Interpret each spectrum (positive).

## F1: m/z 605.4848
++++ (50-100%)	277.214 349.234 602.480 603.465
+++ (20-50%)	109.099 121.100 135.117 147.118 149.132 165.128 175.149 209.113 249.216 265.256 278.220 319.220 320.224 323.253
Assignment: Fragments with one fitting formula: 135.117 C10H15+. Retention time: 538 s.

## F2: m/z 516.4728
++++ (50-100%)	264.266 [C18H34N+] 516.471 [precursor]
++ (5-20%)	107.036 139.089 233.198 250.215 [C16H28NO+] 260.237 [C18H30N+] 264.231 [C17H30NO+] 265.270 278.250 [C18H32NO+] 281.145 486.417 486.465 [C33H60NO+ (CH2O lost)] 487.477 514.499 514.541
+ (0-5%)	360.346 472.447 [C32H58NO+ (C2H4O lost)]
Assignment: A weak lead: Cer 34:3;O2, C34H63NO3, [M+H-H2O]+. This scan alone may not settle the call. Retention time: 648 s.

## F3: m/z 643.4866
++++ (50-100%)	641.471 643.486 [precursor]
+++ (20-50%)	347.254 [C20H36NaO3+] 363.246 [C20H36NaO4+]
++ (5-20%)	317.206 [C18H30NaO3+] 319.223 [C18H32NaO3+] 321.238 [C18H34NaO3+] 333.203 335.220 337.231 345.239 349.270 [C20H38NaO3+] 359.218 [C20H32NaO4+] 361.232 [C20H34NaO4+] 364.250 365.257 640.466
+ (0-5%)	360.220
Assignment: Ion formula probably C38H68NaO6+. Retention time: 520 s.

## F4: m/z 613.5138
++++ (50-100%)	329.242 [C20H34NaO2+] 331.258 [C20H36NaO2+]
++ (5-20%)	135.003 305.228 305.249 [C20H33O2+] 330.242 332.260 333.276 357.260
+ (0-5%)	104.967 135.114 159.954 211.937 306.246 317.217 341.360 611.507
Assignment: Ion formula probably C38H70NaO4+. This scan alone may not settle the call. Retention time: 689 s.
Structure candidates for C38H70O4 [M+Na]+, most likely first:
10-octadecanoyloxyicosa-11,14-dienoic acid, CCCCCC=CCC=CC(CCCCCCCCC(=O)O)OC(=O)CCCCCCCCCCCCCCCCC 0.10
12-[(11Z,14Z)-icosa-11,14-dienoyl]oxyoctadecanoic acid, CCCCCC=CCC=CCCCCCCCCCC(=O)OC(CCCCCC)CCCCCCCCCCC(=O)O 0.04
2-[(11Z,14Z)-icosa-11,14-dienoyl]oxyoctadecanoic acid, CCCCCC=CCC=CCCCCCCCCCC(=O)OC(CCCCCCCCCCCCCCCC)C(=O)O 0.04
9-[(11Z,14Z)-icosa-11,14-dienoyl]oxyoctadecanoic acid, CCCCCC=CCC=CCCCCCCCCCC(=O)OC(CCCCCCCCC)CCCCCCCC(=O)O 0.03
something else 0.79

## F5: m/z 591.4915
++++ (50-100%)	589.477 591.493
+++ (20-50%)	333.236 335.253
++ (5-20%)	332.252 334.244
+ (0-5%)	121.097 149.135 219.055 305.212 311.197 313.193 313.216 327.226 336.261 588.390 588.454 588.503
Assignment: Ion formula probably C37H67O5+. This scan alone may not settle the call. Some main peaks are unassigned, so the spectrum may be mixed. Retention time: 586 s.

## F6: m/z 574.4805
++++ (50-100%)	318.240 [C20H32NO2+]
+++ (20-50%)	319.242
++ (5-20%)	272.200 [C18H26NO+] 290.212 [C18H28NO2+] 336.252 [C20H34NO3+]
+ (0-5%)	209.077 320.247 337.256 574.484
Assignment: Ion formula probably C36H64NO4+. Retention time: 584 s.

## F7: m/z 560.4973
++++ (50-100%)	560.497 [precursor]
+++ (20-50%)	282.277 [C18H36NO+]
++ (5-20%)	95.088 264.264 [C16H35NNa+] 280.212 300.287 [C18H38NO2+] 304.245 308.245 308.296 [C20H38NO+] 557.480 558.468
+ (0-5%)	161.132 [C12H17+] 237.113 243.213 277.185 305.245 484.425 558.412
Assignment: A weak lead: Cer 34:1;O2, C34H67NO3, [M+Na]+. Another ion of the same compound would help confirm this. Retention time: 614 s.

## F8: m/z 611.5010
++++ (50-100%)	329.244 331.258 [C20H36NaO2+]
+++ (20-50%)	332.263
++ (5-20%)	303.229 304.231 325.211 [C20H30NaO2+] 330.247 611.501 [precursor]
+ (0-5%)	305.246 326.214 333.269
Assignment: Ion formula probably C38H68NaO4+. Another ion of the same compound would help confirm this. Retention time: 626 s.

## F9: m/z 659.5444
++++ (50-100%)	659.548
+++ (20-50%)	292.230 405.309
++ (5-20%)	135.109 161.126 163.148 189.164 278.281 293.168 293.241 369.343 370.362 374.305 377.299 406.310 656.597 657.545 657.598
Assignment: Fragments with one fitting formula: 163.148 C12H19+. Retention time: 682 s.

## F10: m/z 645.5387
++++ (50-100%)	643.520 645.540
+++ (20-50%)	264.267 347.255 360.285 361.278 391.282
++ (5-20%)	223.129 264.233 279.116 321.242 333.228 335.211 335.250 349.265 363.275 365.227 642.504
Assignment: Formula candidates: C36H73N2O7+, score 0.17. Retention time: 612 s.

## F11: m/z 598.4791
++++ (50-100%)	318.240
+++ (20-50%)	319.240 336.249 [C18H35NNaO3+]
++ (5-20%)	272.202 [C18H26NO+] 290.208 [C16H29NNaO2+] 293.207 [C16H30NaO3+] 317.201 337.252 345.240 598.480 [precursor]
+ (0-5%)	190.118 291.188 316.227 [C20H30NO2+] 318.153 320.247 341.201 346.242 347.254
Assignment: Ion formula probably C36H65NNaO4+. Another ion of the same compound would help confirm this. Retention time: 564 s.

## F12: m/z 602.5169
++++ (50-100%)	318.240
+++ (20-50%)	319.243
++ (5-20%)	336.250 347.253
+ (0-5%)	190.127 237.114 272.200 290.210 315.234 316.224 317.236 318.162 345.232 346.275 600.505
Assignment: Formula candidates: C38H68NO4+, score 0.13. Retention time: 614 s.

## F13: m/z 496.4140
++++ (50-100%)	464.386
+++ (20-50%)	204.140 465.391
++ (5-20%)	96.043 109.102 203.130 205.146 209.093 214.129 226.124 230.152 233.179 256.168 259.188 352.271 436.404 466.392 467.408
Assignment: Precursor loses CH4O to 464.386. Fragments with one fitting formula: 109.102 C8H13+. Retention time: 626 s.

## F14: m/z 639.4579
++++ (50-100%)	639.456 [precursor]
+++ (20-50%)	329.176 [C20H25O4+] 357.201 [C20H30NaO4+]
++ (5-20%)	319.224 330.173 333.203 335.216 [C18H32NaO4+] 358.206 359.215 361.231 [C20H34NaO4+] 363.250 637.459
+ (0-5%)	223.132 249.146 331.184 [C18H28NaO4+] 347.250 385.235 636.467
Assignment: Ion formula probably C38H64NaO6+. Another ion of the same compound would help confirm this. Retention time: 542 s.

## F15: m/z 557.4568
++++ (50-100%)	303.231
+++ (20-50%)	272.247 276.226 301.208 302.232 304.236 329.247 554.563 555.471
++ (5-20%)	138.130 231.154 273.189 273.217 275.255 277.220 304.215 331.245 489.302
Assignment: Ion formula probably C36H61O4+. Another ion of the same compound would help confirm this. Some main peaks are unassigned, so the spectrum may be mixed. Retention time: 602 s.

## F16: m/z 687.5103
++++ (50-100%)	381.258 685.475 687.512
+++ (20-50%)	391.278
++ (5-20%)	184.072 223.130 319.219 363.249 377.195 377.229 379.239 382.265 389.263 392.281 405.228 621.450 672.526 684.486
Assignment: Ion formula probably C40H72NaO7+. Another ion of the same compound would help confirm this. Retention time: 518 s.

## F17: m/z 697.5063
++++ (50-100%)	347.255 415.277 629.510 [C40H70O3P+ (C2N2O lost)]
+++ (20-50%)	391.277 392.284 417.290 630.516 695.526
++ (5-20%)	315.194 327.208 348.258 390.286 415.234 416.283 627.498 628.489 [C39H67NO3P+ (C3H3NO lost)] 631.521 694.522
Assignment: Ion formula probably C42H70N2O4P+. Another ion of the same compound would help confirm this. Retention time: 583 s.

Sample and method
Source given for the study: animalia
Acquired on: maXis
Preparation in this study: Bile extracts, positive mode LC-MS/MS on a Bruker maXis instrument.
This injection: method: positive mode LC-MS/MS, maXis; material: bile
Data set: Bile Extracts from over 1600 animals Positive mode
